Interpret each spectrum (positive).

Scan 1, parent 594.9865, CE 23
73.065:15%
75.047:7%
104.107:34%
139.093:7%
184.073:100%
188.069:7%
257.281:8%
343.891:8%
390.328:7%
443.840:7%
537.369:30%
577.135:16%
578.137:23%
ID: No confident match or formula. The spectrum may be mixed. It comes off at 4.9 min.

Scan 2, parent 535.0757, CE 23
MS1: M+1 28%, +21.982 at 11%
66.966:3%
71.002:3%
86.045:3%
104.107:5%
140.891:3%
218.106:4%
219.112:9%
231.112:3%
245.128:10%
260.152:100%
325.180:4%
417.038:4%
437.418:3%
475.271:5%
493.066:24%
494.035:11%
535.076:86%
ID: Tentative composition C21H22BrN6O6+. The selected precursor is its M+2 isotope peak. Confidence 0.69. It comes off at 4.9 min.

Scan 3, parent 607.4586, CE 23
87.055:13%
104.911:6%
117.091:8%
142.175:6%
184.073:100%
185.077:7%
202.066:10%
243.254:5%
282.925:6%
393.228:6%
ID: No confident match or formula. The spectrum may be mixed. It comes off at 4.7 min.

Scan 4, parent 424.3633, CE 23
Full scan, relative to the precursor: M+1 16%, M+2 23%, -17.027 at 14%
89.060:57%
101.071:100%
133.086:44%
217.757:28%
239.149:32% C10H23O6+
340.655:30%
407.337:84% C22H47O6+ (NH3 lost)
ID: Tentative composition C22H50NO6+. Confidence 0.76. It comes off at 4.5 min.

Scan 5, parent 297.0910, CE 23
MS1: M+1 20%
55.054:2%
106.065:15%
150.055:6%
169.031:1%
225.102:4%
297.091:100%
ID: Unknown. It comes off at 4.8 min.

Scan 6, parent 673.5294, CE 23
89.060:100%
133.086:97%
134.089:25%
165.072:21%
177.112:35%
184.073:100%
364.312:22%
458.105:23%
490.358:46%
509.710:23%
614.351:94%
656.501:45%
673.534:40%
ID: No annotation. The spectrum may be mixed. It comes off at 5.0 min.

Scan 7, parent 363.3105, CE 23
57.070:24% C4H9+
67.054:16% C5H7+
69.070:18% C5H9+
71.085:43% C5H11+
79.054:24% C6H7+
81.070:43% C6H9+
83.085:16% C6H11+
85.101:29% C6H13+
89.060:100%
93.070:30% C7H9+
95.086:30% C7H11+
107.085:13% C8H11+
109.101:23% C8H13+
119.085:17% C9H11+
121.101:31% C9H13+
129.054:14% C6H9O3+
131.085:13% C10H11+
133.086:62%
135.117:30% C10H15+
153.161:12%
165.127:13% C11H17O+
173.132:19% C13H17+
195.122:48% C8H19O5+
205.195:41%
257.248:16% C16H33O2+
271.243:71%
289.252:22%
363.310:19% C20H43O5+ precursor
ID: Tentative composition C20H43O5+. Confidence 0.81. The spectrum may be mixed. It comes off at 4.7 min.
Candidates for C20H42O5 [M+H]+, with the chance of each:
3,6,9,12-Tetraoxatetracosan-1-ol, CCCCCCCCCCCCOCCOCCOCCOCCO: 0.14
not listed: 0.86

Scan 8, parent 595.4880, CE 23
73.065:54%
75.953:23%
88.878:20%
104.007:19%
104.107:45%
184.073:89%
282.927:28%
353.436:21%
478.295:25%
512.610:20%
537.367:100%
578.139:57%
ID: No annotation. The spectrum may be mixed. It comes off at 4.9 min.

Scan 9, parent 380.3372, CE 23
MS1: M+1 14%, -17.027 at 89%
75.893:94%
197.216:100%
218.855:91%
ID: Tentative composition C20H46NO5+. Another ion of the same compound would help confirm this. It comes off at 4.7 min.

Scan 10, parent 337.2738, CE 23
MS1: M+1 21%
55.054:2% C4H7+
81.070:3% C6H9+
83.086:2% C6H11+
87.055:3%
95.085:3% C7H11+
97.101:2% C7H13+
101.933:1%
109.101:3% C8H13+
111.116:2% C8H15+
121.101:2% C9H13+
137.132:1% C10H17+
146.024:1%
149.132:2% C11H17+
245.226:3% C18H29+ (C3H8O3 lost)
263.237:4% C18H31O+ (C3H6O2 lost)
283.070:2%
307.831:1%
320.302:3%
337.273:100% C21H37O3+ precursor
ID: The ion is C21H37O3+. Confidence 0.98. It comes off at 5.0 min.

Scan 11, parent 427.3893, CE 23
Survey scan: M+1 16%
61.026:1%
73.065:1%
74.003:1%
87.044:1%
110.847:1%
197.815:1%
202.818:1%
205.039:1%
221.871:1%
283.071:2%
301.082:3%
324.326:100% C21H42NO+
355.128:6%
427.389:2% C25H51N2O3+ precursor
ID: Tentative composition C25H51N2O3+. Confidence 0.86. It comes off at 5.1 min.
Candidates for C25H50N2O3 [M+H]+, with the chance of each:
carboxymethyl-dimethyl-[3-(octadecanoylamino)propyl]azanium, CCCCCCCCCCCCCCCCCC(=O)NCCC[N+](C)(C)CC(=O)[O-]: 0.34
CC(C)CCCCCCCCCCCCCCC(=O)NCCC[N+](C)(C)CC(=O)[O-]: 0.05
not listed: 0.61

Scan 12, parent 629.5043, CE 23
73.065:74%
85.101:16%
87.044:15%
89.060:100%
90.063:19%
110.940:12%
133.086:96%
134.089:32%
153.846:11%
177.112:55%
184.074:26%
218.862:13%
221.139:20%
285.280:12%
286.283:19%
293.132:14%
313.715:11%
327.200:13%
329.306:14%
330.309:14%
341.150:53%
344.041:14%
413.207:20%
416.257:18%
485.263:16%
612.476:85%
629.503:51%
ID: Tentative composition C32H70NO10+. The selected precursor is its M+1 isotope peak. Confidence 0.69. It comes off at 5.0 min.

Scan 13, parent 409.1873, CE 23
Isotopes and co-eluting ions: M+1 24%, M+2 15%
83.920:2%
86.921:2%
87.055:100% C3H7N2O+
106.065:4% C7H8N+
132.044:3%
150.055:6% C8H8NO2+
218.093:2%
269.200:2%
297.161:2%
323.139:7% C19H19N2O3+ (C3H6N2O lost)
337.131:4%
355.140:4% C18H19N4O4+ (C4H6 lost)
409.188:60% C22H25N4O4+ precursor
ID: Ion C22H25N4O4+, likely [M+H]+ of C22H24N4O4; structure open. Confidence 0.85. It comes off at 4.7 min.

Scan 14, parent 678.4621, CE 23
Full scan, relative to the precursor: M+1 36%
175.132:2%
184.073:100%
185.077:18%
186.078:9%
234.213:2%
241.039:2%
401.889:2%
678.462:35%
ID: The ion is C35H67NO9P+. The selected precursor is its M+2 isotope peak. Confidence 0.95. It comes off at 5.0 min.

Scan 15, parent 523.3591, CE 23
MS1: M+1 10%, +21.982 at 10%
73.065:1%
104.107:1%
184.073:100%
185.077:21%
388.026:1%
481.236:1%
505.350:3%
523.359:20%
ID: The ion is C26H53NO7P+. The selected precursor is its M+1 isotope peak. Confidence 0.97. It comes off at 4.5 min.

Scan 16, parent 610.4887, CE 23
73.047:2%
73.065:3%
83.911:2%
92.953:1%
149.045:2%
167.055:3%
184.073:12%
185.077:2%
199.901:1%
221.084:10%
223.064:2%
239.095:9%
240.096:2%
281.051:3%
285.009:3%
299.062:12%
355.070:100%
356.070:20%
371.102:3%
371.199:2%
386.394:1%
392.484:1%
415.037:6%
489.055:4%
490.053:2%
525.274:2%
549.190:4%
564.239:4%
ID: Likely siloxane background ion. Confidence 0.95. The spectrum may be mixed. It comes off at 4.7 min.

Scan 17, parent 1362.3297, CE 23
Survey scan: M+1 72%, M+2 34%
193.049:21% C10H9O4+
385.092:17% C20H17O8+
577.133:17%
578.136:1%
769.175:21%
770.179:2%
1345.302:100% C70H57O28+ (NH3 lost)
1346.306:14%
ID: Tentatively O=C1OCCOC(=O)c2ccc(cc2)C(=O)OCCOC(=O)c2ccc(cc2)C(=O)OCCOC(=O)c2ccc(cc2)C(=O)OCCOC(=O)c2ccc(cc2)C(=O)OCCOC(=O)c2ccc(cc2)C(=O)OCCOC(=O)c2ccc(cc2)C(=O)OCCOC(=O)c2ccc1cc2 or a related isomer (C70H56O28, [M+NH4]+). Confidence 0.51. It comes off at 4.6 min.
Candidates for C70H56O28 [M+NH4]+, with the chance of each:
O=C1OCCOC(=O)c2ccc(cc2)C(=O)OCCOC(=O)c2ccc(cc2)C(=O)OCCOC(=O)c2ccc(cc2)C(=O)OCCOC(=O)c2ccc(cc2)C(=O)OCCOC(=O)c2ccc(cc2)C(=O)OCCOC(=O)c2ccc(cc2)C(=O)OCCOC(=O)c2ccc1cc2: 0.18
not listed: 0.82

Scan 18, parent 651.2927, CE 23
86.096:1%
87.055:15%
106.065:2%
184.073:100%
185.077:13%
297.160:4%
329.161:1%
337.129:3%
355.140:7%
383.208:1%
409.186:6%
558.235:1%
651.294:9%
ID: No annotation. The spectrum may be mixed. It comes off at 4.9 min.

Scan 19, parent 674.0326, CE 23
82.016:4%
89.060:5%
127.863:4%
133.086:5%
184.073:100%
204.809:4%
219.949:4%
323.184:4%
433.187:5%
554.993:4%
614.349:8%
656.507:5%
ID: No annotation. The spectrum may be mixed. It comes off at 5.0 min.

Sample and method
Source: Homo sapiens
Instrument: Thermo Orbitrap Exploris 240
Preparation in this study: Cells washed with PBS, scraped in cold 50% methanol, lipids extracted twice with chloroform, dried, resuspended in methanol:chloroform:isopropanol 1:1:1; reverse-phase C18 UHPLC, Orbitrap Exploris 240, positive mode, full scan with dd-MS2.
Time: 48 hours post infection
Strain: HFF-hTERT fibroblasts
Treatment: HCMV infection (TB40/E-GFP)
Material: cultured fibroblast cells
This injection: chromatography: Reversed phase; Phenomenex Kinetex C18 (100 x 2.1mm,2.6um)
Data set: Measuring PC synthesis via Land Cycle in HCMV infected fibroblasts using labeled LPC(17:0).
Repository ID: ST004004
